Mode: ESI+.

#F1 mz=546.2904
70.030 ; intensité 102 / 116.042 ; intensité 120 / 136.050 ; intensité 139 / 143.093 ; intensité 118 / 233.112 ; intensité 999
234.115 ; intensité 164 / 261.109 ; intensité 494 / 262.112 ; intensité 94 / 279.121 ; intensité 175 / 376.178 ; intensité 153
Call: Small ions: 143.093 C5H11N4O+, 136.050 C6H6N3O+. tR 2.7 min.

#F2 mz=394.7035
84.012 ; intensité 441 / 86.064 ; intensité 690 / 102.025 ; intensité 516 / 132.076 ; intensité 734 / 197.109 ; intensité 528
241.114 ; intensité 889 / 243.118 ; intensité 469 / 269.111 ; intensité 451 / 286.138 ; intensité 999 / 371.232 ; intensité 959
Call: Unknown. tR 2.6 min.

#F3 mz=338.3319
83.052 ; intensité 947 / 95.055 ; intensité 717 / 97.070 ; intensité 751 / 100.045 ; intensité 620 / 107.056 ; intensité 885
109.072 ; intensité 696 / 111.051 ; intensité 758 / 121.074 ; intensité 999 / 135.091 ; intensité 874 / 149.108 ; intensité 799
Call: No annotation. tR 6.8 min.

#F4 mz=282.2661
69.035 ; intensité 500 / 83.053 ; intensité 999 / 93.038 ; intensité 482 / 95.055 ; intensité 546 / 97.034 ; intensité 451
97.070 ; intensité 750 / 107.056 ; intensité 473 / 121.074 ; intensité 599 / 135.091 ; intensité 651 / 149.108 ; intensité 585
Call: No annotation. tR 6.0 min.

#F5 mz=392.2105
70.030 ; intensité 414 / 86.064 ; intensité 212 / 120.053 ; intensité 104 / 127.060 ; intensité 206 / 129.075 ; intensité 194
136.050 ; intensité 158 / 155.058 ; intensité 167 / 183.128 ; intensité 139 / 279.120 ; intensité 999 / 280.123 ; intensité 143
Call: Small ions: 136.050 C6H6N3O+. tR 2.5 min.

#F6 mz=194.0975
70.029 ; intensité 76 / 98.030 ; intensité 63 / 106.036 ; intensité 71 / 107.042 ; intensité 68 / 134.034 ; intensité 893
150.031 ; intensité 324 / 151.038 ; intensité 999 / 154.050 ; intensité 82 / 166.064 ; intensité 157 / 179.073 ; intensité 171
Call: No confident match or formula. tR 4.4 min.

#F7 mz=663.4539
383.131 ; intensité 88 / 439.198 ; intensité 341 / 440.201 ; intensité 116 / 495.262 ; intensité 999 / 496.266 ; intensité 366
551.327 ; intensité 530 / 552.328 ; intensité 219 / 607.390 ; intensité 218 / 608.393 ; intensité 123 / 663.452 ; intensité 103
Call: Ion formula C42H64O4P+; adduct and structure open. A better scan would help confirm this. tR 7.3 min.

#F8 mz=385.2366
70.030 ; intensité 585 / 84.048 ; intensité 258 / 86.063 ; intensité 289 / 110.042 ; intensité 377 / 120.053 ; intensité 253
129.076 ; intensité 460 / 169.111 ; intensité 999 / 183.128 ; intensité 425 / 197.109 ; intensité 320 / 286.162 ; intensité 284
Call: No annotation. tR 2.3 min.

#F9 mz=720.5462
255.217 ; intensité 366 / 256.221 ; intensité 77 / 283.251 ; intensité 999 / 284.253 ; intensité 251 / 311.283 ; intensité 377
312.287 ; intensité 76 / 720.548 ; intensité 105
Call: Tentative composition C39H77NO8P+. The selected precursor is its M+2 isotope peak. Confidence 0.61. tR 7.6 min.

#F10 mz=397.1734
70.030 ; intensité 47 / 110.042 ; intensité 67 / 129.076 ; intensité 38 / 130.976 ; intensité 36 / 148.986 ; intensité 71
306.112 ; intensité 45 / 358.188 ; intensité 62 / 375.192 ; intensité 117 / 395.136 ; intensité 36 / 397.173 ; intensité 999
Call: Tentative composition C20H26N2NaO5+. A better scan would help confirm this. tR 4.6 min.

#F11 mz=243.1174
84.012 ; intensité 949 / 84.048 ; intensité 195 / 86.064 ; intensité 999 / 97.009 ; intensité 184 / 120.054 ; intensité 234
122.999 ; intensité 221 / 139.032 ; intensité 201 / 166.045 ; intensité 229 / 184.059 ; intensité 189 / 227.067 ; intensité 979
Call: Unassigned. tR 2.5 min.

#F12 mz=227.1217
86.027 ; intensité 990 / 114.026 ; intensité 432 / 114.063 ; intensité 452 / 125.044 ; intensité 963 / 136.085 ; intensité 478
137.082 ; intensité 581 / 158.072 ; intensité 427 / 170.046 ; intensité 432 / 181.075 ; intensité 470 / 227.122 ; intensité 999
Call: No annotation. tR 2.2 min.

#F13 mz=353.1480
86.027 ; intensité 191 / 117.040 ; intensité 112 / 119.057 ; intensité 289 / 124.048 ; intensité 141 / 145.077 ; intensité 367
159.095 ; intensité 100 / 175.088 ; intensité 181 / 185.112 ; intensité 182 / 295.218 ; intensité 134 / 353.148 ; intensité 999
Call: Tentative composition C18H22N2NaO4+. A better scan would help confirm this. tR 4.2 min.

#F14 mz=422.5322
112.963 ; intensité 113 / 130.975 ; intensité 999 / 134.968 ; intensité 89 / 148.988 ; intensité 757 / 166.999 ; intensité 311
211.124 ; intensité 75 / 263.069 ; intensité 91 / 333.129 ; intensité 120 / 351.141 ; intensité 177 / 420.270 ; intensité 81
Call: Reads as inorganic or metal-containing ion. Confidence 0.80. tR 4.3 min.

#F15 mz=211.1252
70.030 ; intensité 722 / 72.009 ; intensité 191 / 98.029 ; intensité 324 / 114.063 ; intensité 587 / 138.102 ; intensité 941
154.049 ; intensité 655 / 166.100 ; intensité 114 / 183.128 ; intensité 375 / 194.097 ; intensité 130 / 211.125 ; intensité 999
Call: Mass differences fit NH3 to 194.097. tR 2.7 min.

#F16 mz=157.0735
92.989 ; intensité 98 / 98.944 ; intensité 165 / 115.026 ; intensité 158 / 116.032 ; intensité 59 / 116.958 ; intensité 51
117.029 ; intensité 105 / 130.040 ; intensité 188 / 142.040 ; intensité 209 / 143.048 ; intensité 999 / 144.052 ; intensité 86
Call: Mass differences fit C3H6 to 115.026. tR 2.2 min.

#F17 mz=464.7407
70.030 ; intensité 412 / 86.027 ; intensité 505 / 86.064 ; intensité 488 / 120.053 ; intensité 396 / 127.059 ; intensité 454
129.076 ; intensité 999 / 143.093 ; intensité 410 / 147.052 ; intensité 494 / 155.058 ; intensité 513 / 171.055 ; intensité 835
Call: Small ions: 143.093 C5H11N4O+. tR 2.5 min.

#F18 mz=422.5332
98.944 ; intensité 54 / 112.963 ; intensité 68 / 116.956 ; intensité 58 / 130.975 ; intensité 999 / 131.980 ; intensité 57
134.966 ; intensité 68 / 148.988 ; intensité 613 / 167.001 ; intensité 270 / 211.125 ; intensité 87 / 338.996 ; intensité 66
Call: Reads as inorganic or metal-containing ion. Confidence 0.80. tR 4.9 min.

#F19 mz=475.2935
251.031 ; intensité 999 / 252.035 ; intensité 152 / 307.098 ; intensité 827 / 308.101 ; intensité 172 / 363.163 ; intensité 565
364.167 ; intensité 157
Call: Tentative composition C26H35N8O+. This ion alone may not settle the call. Much of the strong signal is not assigned to this ion. tR 5.7 min.

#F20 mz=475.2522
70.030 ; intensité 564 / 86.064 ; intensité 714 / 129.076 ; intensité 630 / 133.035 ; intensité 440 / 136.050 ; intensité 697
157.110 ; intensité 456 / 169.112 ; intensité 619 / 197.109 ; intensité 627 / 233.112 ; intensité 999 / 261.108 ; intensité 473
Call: No confident match or formula. tR 2.6 min.

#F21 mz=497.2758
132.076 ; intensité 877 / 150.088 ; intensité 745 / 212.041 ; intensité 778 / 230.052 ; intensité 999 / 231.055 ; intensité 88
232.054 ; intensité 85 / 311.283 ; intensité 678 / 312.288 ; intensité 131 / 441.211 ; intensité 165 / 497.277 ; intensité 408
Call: Tentative composition C27H37N4O5+. A better scan would help confirm this. tR 5.7 min.

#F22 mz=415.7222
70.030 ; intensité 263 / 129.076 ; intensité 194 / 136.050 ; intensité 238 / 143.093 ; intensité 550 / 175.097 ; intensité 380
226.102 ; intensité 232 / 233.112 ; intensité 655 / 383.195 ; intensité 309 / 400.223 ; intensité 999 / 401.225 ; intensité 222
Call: Small ions: 143.093 C5H11N4O+, 136.050 C6H6N3O+. tR 2.4 min.

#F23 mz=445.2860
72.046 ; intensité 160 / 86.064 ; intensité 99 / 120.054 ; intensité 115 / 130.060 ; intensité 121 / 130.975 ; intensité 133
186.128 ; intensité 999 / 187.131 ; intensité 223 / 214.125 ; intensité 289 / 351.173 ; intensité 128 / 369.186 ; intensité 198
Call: Tentative composition C29H37N2O2+. tR 4.6 min.

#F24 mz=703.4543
123.090 ; intensité 50 / 145.025 ; intensité 65 / 194.983 ; intensité 999 / 225.206 ; intensité 59 / 369.256 ; intensité 162
387.267 ; intensité 60 / 509.454 ; intensité 212 = C30H62NaO4+ / 510.458 ; intensité 46 / 531.437 ; intensité 48 = C32H60NaO4+ / 703.451 ; intensité 140 = C35H69NaO10P+ (precursor)
Call: Tentative composition C35H69NaO10P+. tR 7.1 min.

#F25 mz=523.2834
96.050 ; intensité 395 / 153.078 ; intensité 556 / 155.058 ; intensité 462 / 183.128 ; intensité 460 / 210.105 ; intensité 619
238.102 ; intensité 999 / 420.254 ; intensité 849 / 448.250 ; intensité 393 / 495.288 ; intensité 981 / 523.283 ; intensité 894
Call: Mass differences fit CO to 495.288, C2H5NO2 to 448.250. tR 2.3 min.

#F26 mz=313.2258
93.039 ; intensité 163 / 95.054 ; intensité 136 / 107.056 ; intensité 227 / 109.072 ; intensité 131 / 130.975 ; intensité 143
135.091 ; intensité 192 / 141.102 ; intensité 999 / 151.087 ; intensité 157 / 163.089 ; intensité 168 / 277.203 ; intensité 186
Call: Mass differences fit 2 H2O to 277.203. Small ions: 141.102 C7H13N2O+. tR 4.1 min.

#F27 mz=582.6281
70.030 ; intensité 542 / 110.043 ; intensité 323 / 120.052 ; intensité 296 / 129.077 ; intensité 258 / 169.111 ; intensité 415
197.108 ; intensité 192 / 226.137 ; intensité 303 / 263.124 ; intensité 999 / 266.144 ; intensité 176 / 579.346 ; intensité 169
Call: No annotation. tR 4.0 min.

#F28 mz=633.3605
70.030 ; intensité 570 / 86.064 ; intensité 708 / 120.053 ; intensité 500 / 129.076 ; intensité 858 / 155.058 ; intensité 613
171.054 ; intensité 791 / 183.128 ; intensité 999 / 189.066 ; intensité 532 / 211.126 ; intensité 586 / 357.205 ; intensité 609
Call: Not annotated. tR 2.8 min.

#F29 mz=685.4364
95.054 ; intensité 14 / 194.984 ; intensité 34 / 211.187 ; intensité 14 / 299.245 ; intensité 33 / 311.284 ; intensité 10
369.254 ; intensité 27 = C21H38O3P+ / 495.439 ; intensité 16 = C31H59O4+ / 509.446 ; intensité 23 / 510.455 ; intensité 94 / 685.437 ; intensité 999 = C37H67O7P2+ (precursor)
Call: Tentative composition C37H67O7P2+. A better scan would help confirm this. Confidence 0.88. tR 7.2 min.

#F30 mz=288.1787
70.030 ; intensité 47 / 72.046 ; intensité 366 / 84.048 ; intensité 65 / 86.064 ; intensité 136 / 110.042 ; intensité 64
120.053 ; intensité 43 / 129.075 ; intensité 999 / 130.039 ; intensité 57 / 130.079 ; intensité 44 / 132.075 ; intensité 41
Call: Reads as magnesium adduct ion (MgC13H28O5+). Confidence 0.64. tR 2.3 min.

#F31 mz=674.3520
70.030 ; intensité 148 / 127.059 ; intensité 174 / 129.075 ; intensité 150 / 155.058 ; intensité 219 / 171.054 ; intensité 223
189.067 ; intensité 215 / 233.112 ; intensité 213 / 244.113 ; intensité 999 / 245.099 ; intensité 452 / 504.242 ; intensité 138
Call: No confident match or formula. tR 2.6 min.

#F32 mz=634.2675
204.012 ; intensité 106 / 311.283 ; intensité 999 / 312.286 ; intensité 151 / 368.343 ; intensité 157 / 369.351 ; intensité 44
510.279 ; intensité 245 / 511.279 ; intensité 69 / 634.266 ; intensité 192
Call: Tentative formulas, best first: C30H47NNaO8P2+ 0.17. tR 5.5 min.

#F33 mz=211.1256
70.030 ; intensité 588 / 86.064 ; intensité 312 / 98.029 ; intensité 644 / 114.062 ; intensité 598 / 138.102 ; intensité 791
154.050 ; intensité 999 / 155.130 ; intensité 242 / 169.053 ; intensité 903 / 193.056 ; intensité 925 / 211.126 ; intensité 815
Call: Not annotated. tR 4.0 min.

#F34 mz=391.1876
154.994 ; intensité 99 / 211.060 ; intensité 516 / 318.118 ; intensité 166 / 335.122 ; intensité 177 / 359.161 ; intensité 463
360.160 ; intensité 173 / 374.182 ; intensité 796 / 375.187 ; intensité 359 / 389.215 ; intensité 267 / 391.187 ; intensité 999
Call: Mass differences fit CH4O to 359.161. Tentative formulas, best first: C20H27N2O6+ 0.08. tR 4.5 min.

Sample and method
Organism: Micrococcus sp.
Mass spectrometer: impact HD
Run details: extract: SPE HLB, 100% MeOH elution; material: culture extract of skin isolate; setting: human skin isolate; medium: TSB
Project: Human Skin Microbiome Isolates
Keywords: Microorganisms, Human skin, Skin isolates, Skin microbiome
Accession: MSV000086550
